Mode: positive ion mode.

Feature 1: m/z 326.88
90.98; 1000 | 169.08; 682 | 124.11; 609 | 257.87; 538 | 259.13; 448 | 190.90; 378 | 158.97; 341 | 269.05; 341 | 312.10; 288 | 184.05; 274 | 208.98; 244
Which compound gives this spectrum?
Reads as inorganic or metal-containing ion. A better scan would help confirm this. RT 463 s.

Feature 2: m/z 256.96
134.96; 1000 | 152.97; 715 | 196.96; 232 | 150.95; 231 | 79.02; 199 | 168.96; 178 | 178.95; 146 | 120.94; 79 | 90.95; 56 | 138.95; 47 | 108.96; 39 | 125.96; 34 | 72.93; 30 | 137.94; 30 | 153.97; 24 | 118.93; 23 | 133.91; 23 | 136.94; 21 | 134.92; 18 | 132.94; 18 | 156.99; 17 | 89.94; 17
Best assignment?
Reads as inorganic or metal-containing ion. RT 497 s.

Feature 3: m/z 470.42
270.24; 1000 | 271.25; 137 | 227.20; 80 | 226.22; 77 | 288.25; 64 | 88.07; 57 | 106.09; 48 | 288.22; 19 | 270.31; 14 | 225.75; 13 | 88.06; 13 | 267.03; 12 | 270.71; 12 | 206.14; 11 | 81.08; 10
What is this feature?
Tentatively 2-[dodecanoyl(2-hydroxyethyl)amino]ethyl dodecanoate, CCCCCCCCCCCC(=O)OCCN(CCO)C(=O)CCCCCCCCCCC or a related isomer (C28H55NO4, [M+H]+). Class: Fatty Acyls. RT 325 s.
Chance of each structure for C28H55NO4 [M+H]+: 2-[dodecanoyl(2-hydroxyethyl)amino]ethyl dodecanoate, CCCCCCCCCCCC(=O)OCCN(CCO)C(=O)CCCCCCCCCCC (0.69) | something else (0.31)

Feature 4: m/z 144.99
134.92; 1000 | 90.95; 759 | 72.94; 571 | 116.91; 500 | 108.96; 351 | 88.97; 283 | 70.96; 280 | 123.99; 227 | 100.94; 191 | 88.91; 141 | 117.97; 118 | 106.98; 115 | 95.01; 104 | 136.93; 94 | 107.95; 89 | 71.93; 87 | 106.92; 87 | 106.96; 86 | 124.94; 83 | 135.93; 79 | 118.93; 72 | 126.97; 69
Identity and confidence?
Reads as inorganic or metal-containing ion. RT 491 s.

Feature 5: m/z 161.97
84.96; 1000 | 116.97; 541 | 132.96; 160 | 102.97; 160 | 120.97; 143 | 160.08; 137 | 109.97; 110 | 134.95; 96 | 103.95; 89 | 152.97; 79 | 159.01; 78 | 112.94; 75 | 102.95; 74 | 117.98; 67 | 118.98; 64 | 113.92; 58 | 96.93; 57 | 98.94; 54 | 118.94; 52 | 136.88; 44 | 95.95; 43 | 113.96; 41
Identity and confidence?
Reads as inorganic or metal-containing ion. A better scan would help confirm this. RT 471 s.

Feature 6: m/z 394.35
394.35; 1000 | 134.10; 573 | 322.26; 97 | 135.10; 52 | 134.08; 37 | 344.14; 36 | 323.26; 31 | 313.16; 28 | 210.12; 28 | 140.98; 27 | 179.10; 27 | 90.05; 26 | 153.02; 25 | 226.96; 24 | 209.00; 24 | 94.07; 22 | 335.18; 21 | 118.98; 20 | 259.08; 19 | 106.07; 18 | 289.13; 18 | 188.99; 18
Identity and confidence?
Likely DODPA, CC(C)(C)CC(C)(C)c1ccc(Nc2ccc(C(C)(C)CC(C)(C)C)cc2)cc1 (C28H43N, [M+H]+). RT 342 s.
Chance of each structure for C28H43N [M+H]+: DODPA, CC(C)(C)CC(C)(C)c1ccc(Nc2ccc(C(C)(C)CC(C)(C)C)cc2)cc1 (0.74) | something else (0.26)

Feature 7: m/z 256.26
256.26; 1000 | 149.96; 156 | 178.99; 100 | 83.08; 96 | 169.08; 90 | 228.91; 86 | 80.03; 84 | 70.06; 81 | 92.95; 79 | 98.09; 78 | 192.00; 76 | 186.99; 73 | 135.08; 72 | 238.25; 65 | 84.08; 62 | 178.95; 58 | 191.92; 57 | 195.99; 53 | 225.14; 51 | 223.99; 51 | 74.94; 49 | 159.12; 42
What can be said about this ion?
Tentative composition C16H34NO+. A better scan would help confirm this. RT 299 s.

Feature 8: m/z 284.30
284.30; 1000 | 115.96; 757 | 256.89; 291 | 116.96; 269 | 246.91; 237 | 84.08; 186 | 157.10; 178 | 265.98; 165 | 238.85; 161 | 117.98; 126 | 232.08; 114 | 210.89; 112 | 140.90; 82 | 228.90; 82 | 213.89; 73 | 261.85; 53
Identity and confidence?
Tentative composition C18H38NO+. A better scan would help confirm this. RT 317 s.

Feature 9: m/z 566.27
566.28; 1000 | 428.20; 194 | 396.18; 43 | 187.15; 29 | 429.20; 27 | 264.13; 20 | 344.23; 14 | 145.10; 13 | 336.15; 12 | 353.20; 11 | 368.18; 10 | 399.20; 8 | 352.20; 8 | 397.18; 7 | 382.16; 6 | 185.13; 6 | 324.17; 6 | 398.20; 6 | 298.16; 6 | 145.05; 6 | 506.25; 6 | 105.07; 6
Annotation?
Tentative composition C30H41NNaO8+. RT 244 s.

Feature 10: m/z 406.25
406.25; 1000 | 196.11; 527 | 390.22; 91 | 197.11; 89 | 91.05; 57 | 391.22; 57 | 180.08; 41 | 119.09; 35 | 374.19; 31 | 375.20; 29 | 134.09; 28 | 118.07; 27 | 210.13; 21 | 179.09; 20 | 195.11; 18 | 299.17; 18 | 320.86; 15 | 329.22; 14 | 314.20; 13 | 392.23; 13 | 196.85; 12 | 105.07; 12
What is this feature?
Likely diAMS, CC(C)(c1ccccc1)c1ccc(Nc2ccc(C(C)(C)c3ccccc3)cc2)cc1 (C30H31N, [M+H]+). RT 293 s.
Chance of each structure for C30H31N [M+H]+: diAMS, CC(C)(c1ccccc1)c1ccc(Nc2ccc(C(C)(C)c3ccccc3)cc2)cc1 (0.79) | something else (0.21)

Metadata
Acquired on: Maxis II HD Bruker q-TOF
Study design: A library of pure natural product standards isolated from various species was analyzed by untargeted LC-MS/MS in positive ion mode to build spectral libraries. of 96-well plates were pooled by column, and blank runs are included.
Sample: run type: standard
Title: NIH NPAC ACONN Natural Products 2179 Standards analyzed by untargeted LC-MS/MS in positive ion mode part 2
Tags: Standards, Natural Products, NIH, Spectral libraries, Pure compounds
